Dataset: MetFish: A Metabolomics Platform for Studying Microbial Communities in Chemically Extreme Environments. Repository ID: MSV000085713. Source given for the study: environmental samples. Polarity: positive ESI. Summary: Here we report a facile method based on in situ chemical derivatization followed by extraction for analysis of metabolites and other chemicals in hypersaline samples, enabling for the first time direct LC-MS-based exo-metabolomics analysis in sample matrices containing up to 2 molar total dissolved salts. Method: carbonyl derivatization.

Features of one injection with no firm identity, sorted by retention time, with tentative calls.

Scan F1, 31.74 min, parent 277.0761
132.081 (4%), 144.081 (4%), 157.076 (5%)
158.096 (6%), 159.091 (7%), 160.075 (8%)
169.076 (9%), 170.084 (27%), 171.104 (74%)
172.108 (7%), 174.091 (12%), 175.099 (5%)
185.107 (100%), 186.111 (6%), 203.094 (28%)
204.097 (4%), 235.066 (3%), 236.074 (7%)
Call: Probably not a sample metabolite as such: calcium adduct ion, CaC14H13N4+.

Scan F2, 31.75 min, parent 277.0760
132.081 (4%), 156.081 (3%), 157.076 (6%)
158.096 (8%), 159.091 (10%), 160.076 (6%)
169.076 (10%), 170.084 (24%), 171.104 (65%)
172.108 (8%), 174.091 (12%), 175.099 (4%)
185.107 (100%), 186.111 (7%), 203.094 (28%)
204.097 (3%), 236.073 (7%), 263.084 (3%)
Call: Probably not a sample metabolite as such: calcium adduct ion, CaC14H13N4+.

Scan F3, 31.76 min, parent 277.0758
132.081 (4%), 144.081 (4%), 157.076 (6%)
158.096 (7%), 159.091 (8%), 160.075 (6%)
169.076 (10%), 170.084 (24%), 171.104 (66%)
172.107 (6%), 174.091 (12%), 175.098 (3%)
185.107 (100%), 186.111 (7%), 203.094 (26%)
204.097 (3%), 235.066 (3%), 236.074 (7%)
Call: Probably not a sample metabolite as such: calcium adduct ion, CaC14H13N4+.

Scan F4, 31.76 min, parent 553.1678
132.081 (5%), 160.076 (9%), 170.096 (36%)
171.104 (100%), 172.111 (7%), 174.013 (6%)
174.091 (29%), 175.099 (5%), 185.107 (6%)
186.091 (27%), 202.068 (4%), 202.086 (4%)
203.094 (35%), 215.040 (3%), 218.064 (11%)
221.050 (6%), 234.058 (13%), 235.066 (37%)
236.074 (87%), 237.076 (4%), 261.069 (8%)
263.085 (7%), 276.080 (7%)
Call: No formula scored well. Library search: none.

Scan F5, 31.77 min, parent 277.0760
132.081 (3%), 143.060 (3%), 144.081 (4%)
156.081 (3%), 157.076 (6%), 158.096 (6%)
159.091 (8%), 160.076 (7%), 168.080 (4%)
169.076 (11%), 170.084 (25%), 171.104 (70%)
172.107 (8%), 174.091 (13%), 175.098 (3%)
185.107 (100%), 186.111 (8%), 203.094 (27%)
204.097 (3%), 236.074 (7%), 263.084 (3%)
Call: Probably not a sample metabolite as such: calcium adduct ion, CaC14H13N4+.

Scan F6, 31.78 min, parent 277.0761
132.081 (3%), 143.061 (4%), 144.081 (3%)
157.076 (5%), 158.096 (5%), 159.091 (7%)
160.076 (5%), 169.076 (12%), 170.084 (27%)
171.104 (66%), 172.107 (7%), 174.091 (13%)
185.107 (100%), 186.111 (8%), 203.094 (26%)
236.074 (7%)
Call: Probably not a sample metabolite as such: calcium adduct ion, CaC14H13N4+.

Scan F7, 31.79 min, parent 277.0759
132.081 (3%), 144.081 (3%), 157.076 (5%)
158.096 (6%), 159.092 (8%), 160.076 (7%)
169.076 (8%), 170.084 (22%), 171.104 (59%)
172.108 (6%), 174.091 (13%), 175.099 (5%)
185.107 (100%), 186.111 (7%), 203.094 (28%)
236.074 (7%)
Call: Probably not a sample metabolite as such: calcium adduct ion, CaC14H13N4+.

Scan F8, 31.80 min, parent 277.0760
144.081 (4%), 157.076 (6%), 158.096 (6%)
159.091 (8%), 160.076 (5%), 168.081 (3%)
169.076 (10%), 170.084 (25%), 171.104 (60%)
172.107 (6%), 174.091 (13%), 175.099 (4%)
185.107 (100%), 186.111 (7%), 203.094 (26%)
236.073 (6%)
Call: Probably not a sample metabolite as such: calcium adduct ion, CaC14H13N4+.

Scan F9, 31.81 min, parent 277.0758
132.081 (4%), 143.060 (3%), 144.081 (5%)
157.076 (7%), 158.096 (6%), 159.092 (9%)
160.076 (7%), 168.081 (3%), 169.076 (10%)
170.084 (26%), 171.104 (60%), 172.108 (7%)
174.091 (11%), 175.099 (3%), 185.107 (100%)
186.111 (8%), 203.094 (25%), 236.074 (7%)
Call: Probably not a sample metabolite as such: calcium adduct ion, CaC14H13N4+.

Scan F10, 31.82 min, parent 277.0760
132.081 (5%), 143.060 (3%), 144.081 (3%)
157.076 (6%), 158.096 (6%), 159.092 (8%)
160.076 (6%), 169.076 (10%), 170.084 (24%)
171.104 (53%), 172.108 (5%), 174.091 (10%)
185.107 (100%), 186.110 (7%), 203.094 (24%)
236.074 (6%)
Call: Probably not a sample metabolite as such: calcium adduct ion, CaC14H13N4+.

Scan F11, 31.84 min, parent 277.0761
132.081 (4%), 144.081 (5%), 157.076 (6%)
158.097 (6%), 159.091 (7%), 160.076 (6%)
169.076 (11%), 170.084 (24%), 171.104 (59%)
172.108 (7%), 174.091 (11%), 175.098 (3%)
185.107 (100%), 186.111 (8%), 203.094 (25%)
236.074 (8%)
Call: Probably not a sample metabolite as such: calcium adduct ion, CaC14H13N4+.

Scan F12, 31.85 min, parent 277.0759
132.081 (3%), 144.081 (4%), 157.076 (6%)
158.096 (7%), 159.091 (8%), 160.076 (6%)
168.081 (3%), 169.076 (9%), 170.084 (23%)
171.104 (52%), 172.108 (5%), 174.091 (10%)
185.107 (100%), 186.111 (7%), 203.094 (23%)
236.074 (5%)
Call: Probably not a sample metabolite as such: calcium adduct ion, CaC14H13N4+.

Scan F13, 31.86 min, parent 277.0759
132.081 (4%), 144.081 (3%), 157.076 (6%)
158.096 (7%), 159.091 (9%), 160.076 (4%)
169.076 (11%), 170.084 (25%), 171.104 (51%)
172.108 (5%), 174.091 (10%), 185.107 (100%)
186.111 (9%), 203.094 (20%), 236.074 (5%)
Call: Probably not a sample metabolite as such: calcium adduct ion, CaC14H13N4+.

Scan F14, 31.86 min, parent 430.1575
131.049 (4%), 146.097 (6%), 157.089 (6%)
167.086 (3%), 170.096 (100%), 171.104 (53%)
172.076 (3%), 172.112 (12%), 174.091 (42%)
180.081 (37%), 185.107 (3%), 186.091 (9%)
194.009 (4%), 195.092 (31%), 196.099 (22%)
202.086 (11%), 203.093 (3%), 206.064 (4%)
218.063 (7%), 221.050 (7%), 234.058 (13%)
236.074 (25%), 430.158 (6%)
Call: Tentatively CN(C)c1cccc2c(S(=O)(=O)NN=C(c3ccccc3)c3ccccc3)cccc12 or a related isomer (C25H23N3O2S, [M+H]+). Class: Naphthalenes.
Ranked candidates for C25H23N3O2S [M+H]+: CN(C)c1cccc2c(S(=O)(=O)NN=C(c3ccccc3)c3ccccc3)cccc12, p=0.26; none of these, p=0.74
Peaks: 131.049: C9H7O+; 146.097: C10H12N+; 170.096: C12H12N+; 172.112: C12H14N+; 186.091: C12H12NO+; 195.092: C13H11N2+; 202.086: C12H12NO2+; 218.063: C12H12NOS+; 430.158: C25H24N3O2S+ (precursor)

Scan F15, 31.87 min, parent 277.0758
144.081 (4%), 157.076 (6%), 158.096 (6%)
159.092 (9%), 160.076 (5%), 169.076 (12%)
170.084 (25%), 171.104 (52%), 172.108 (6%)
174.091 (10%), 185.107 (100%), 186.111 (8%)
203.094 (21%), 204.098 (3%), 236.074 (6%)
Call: Probably not a sample metabolite as such: calcium adduct ion, CaC14H13N4+.
